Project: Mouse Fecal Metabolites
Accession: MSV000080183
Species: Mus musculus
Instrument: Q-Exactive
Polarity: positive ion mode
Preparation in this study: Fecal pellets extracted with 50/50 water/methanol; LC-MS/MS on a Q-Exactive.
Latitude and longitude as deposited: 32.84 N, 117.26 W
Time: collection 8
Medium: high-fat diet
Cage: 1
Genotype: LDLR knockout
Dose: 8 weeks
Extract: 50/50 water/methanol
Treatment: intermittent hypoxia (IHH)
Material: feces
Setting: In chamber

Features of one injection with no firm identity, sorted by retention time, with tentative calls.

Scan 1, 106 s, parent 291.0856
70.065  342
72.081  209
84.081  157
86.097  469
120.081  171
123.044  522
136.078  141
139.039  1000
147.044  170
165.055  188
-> By mass alone: 120.081 C8H10N+, 86.097 C5H12N+, 84.081 C5H10N+, 72.081 C4H10N+, 70.065 C4H8N+.

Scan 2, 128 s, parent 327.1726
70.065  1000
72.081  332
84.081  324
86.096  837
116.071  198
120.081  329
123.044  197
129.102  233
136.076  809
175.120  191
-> Ranked ion formulas (unconfirmed): C16H27N2O3S+ (score 0.27, explains 92%); C19H23N2O3+ (score 0.10, explains 93%). By mass alone: 120.081 C8H10N+, 116.071 C5H10NO2+, 86.096 C5H12N+, 84.081 C5H10N+, 72.081 C4H10N+, 70.065 C4H8N+.

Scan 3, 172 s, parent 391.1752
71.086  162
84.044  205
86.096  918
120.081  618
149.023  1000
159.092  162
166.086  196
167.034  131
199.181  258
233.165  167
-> Likely H-trp-trp-oh, NC(Cc1c[nH]c2ccccc12)C(=O)NC(Cc1c[nH]c2ccccc12)C(=O)O or a close isomer (C22H22N4O3, [M+H]+). Likely class: Carboxylic acids and derivatives. A better scan would help confirm this. Estimated probability 0.81.
Ranked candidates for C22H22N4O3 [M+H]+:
81% H-trp-trp-oh, NC(Cc1c[nH]c2ccccc12)C(=O)NC(Cc1c[nH]c2ccccc12)C(=O)O
19% not listed
Peak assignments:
m/z 166.086 C9H12NO2+
m/z 159.092 C10H11N2+
m/z 149.023 C8H5O3+
m/z 120.081 C8H10N+
m/z 86.096 C5H12N+
m/z 84.044 C4H6NO+
m/z 71.086 C5H11+

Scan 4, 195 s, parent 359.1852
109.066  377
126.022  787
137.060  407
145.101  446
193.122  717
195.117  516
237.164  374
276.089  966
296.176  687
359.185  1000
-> By mass alone: 145.101 C11H13+, 109.066 C7H9O+.

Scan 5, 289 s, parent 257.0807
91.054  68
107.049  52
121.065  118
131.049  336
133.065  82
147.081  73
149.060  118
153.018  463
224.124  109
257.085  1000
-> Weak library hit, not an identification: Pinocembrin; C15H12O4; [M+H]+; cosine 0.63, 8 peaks. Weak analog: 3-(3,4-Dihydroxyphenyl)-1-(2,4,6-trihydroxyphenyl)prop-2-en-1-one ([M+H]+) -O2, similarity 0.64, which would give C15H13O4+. Ranked ion formulas (unconfirmed): C15H13O4+ (score 0.70, explains 73%). Top candidate: [M+H]+ of C15H12O4. Under C15H13O4+: fragments: 153.018 C7H5O4+, 149.060 C9H9O2+, 133.065 C9H9O+, 131.049 C9H7O+, 121.065 C8H9O+, 107.049 C7H7O+, 91.054 C7H7+.

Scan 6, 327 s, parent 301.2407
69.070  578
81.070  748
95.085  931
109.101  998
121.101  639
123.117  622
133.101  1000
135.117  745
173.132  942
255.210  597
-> By mass alone: 123.117 C9H15+, 109.101 C8H13+, 95.085 C7H11+, 81.070 C6H9+, 69.070 C5H9+.
